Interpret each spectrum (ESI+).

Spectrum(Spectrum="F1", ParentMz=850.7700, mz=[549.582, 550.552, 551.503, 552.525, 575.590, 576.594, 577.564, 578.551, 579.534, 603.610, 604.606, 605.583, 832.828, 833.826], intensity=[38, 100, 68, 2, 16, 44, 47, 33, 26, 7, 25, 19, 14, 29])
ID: Best ion formula, uncertain: C53H102NO6+. The selected precursor is its M+2 isotope peak. RT 27.7 min.

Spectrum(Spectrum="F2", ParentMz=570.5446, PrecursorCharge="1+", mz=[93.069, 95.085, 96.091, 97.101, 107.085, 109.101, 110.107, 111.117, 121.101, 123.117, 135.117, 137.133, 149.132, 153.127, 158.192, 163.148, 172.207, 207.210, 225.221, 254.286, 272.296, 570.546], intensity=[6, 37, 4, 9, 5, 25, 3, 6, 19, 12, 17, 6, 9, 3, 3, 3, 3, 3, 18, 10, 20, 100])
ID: Best ion formula, uncertain: C35H72NO4+. A better scan would help confirm this. RT 27.7 min.
Assigned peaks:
93.069 = C7H9+
95.085 = C7H11+
97.101 = C7H13+
107.085 = C8H11+
109.101 = C8H13+
111.117 = C8H15+
121.101 = C9H13+
123.117 = C9H15+
135.117 = C10H15+
137.133 = C10H17+
149.132 = C11H17+
153.127 = C10H17O+
163.148 = C12H19+
207.210 = C15H27+
225.221 = C15H29O+
570.546 = precursor

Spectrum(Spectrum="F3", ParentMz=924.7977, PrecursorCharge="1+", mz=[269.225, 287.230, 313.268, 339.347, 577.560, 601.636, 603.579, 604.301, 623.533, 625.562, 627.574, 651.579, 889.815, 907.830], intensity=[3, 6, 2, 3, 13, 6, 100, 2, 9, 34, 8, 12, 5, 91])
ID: Best ion formula, uncertain: C59H106NO6+. A better scan would help confirm this. RT 27.7 min.

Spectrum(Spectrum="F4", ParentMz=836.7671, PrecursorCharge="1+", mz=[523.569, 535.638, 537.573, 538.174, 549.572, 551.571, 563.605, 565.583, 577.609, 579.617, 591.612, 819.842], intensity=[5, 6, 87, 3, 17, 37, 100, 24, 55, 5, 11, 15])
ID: Best ion formula, uncertain: C52H102NO6+. A better scan would help confirm this. RT 28.1 min.

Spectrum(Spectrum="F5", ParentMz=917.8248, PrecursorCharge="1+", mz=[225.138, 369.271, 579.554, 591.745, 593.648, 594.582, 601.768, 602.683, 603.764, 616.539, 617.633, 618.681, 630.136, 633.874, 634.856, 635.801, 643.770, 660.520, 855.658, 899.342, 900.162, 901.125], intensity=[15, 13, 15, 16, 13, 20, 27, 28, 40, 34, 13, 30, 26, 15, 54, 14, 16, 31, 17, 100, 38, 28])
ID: Best ion formula, uncertain: C57H109N2O6+. A better scan would help confirm this. RT 28.3 min.

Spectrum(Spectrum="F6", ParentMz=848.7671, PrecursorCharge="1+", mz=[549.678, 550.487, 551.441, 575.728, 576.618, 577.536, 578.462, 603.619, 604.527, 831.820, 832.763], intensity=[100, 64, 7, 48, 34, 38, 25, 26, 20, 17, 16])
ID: Best ion formula, uncertain: C53H102NO6+. RT 27.7 min.

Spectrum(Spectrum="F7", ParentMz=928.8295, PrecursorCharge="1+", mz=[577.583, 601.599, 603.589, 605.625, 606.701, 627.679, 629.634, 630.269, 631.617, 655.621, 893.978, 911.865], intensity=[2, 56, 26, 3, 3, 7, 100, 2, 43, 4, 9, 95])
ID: Ion formula C59H110NO6+; adduct and structure open. A better scan would help confirm this. RT 28.3 min.

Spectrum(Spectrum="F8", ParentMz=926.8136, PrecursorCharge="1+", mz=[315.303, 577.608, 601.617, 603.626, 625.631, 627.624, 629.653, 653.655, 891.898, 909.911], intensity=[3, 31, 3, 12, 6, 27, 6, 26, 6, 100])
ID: Best ion formula, uncertain: C59H108NO6+. Some main peaks are unassigned, so the spectrum may be mixed. RT 28.0 min.

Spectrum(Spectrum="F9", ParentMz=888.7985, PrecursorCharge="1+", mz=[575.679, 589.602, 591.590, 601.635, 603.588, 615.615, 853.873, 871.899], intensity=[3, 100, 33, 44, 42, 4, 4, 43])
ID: Best ion formula, uncertain: C56H106NO6+. RT 28.0 min.

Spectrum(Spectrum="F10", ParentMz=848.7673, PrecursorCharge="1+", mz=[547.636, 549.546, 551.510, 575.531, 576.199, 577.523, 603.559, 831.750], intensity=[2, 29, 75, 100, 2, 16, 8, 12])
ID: Ion formula C53H102NO6+; adduct and structure open. A better scan would help confirm this. RT 27.8 min.

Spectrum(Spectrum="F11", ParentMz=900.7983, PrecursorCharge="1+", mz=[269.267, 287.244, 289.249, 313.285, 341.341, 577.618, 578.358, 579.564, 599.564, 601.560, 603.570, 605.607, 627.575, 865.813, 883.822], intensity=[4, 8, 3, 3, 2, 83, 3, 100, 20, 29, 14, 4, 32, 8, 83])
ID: Best ion formula, uncertain: C57H106NO6+. RT 28.2 min.

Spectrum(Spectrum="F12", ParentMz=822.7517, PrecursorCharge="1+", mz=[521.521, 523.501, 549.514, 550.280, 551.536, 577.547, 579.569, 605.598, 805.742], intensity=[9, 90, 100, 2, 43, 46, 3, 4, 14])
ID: Best ion formula, uncertain: C51H100NO6+. A better scan would help confirm this. RT 27.9 min.

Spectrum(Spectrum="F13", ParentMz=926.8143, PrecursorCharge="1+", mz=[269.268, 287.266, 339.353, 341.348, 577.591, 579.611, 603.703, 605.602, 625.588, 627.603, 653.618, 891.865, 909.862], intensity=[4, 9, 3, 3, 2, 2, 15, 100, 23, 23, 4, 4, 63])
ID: C59H108NO6+; most likely C59H104O6 as [M+NH4]+. No structure assigned. RT 28.2 min.
Assigned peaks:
605.602 = C44H77+
625.588 = C43H77O2+
627.603 = C43H79O2+

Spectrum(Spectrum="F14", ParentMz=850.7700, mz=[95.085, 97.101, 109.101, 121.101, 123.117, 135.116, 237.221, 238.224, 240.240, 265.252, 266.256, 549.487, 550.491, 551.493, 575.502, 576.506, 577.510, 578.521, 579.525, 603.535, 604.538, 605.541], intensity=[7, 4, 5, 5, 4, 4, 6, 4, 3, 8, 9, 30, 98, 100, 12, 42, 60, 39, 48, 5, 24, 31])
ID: Best ion formula, uncertain: C53H102NO6+. The selected precursor is its M+2 isotope peak. RT 27.7 min.

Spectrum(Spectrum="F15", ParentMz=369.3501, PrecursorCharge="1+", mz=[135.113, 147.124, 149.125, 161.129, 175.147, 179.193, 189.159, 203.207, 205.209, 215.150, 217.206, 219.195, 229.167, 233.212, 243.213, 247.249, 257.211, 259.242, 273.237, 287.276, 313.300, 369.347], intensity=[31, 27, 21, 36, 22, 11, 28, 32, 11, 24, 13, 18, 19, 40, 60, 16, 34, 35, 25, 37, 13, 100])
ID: Low-mass fragments fit 147.124 C5H15N4O+, 135.113 C5H15N2O2+. RT 28.2 min.

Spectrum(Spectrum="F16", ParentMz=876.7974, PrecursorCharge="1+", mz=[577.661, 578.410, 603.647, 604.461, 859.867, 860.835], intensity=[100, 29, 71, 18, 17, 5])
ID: Best ion formula, uncertain: C55H106NO6+. A better scan would help confirm this. RT 28.2 min.

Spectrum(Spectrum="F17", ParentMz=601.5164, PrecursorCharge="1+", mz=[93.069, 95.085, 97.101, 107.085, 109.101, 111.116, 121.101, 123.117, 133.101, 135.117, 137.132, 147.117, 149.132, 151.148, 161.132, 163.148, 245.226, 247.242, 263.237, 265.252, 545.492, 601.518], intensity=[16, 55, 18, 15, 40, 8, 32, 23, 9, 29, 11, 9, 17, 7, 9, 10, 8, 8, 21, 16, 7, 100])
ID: Best ion formula, uncertain: C39H69O4+. RT 27.9 min.
Assigned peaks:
93.069 = C7H9+
95.085 = C7H11+
97.101 = C7H13+
107.085 = C8H11+
109.101 = C8H13+
111.116 = C8H15+
121.101 = C9H13+
123.117 = C9H15+
133.101 = C10H13+
135.117 = C10H15+
137.132 = C10H17+
147.117 = C11H15+
149.132 = C11H17+
151.148 = C11H19+
161.132 = C12H17+
163.148 = C12H19+
245.226 = C18H29+
247.242 = C18H31+
263.237 = C18H31O+
265.252 = C18H33O+
545.492 = C36H65O3+ loss of C3H4O
601.518 = precursor

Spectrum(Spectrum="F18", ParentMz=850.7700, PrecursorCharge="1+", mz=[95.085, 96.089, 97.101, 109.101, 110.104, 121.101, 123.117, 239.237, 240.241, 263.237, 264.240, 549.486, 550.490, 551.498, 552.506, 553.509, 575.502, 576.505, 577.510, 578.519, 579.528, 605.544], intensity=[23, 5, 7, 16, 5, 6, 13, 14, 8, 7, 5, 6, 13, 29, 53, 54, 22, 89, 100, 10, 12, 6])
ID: Best ion formula, uncertain: C53H102NO6+. The selected precursor is its M+2 isotope peak. RT 27.9 min.

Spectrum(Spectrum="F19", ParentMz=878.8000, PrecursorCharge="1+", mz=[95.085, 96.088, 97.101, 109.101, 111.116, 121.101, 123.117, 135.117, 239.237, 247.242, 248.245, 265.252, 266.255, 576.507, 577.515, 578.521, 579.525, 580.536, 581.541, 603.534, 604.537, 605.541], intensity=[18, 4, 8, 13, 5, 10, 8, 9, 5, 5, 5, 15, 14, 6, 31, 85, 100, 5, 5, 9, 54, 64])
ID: Low-mass fragments fit 135.117 C10H15+, 123.117 C9H15+, 121.101 C9H13+, 111.116 C8H15+, 109.101 C8H13+, 97.101 C7H13+, 95.085 C7H11+. RT 28.3 min.

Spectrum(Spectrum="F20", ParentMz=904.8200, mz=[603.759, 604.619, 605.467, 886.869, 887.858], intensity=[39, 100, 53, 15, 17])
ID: Ion formula C57H108NO6+; adduct and structure open. The selected precursor is its M+2 isotope peak. RT 28.2 min.

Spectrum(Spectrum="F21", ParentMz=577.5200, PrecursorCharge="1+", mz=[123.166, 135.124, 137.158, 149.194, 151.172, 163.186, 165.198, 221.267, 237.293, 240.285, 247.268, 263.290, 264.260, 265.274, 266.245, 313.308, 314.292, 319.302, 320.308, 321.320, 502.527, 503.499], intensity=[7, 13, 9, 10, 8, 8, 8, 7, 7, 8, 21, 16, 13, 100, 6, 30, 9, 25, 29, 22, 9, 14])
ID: Ion formula C37H69O4+; adduct and structure open. A better scan would help confirm this. RT 27.8 min.

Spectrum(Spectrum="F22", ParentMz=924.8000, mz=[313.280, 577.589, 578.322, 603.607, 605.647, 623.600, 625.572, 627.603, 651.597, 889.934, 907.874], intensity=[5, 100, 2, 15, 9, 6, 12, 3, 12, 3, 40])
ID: C59H106NO6+; most likely C59H102O6 as [M+NH4]+. No structure assigned. Likely class: Glycerolipids. A better scan would help confirm this. RT 27.9 min.
Assigned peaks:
577.589 = C39H77O2+
603.607 = C41H79O2+

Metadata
MS platform: LTQ Velos ETD
Run type: pooled QC
Method: LC-MS/MS lipidomics, positive mode
Title: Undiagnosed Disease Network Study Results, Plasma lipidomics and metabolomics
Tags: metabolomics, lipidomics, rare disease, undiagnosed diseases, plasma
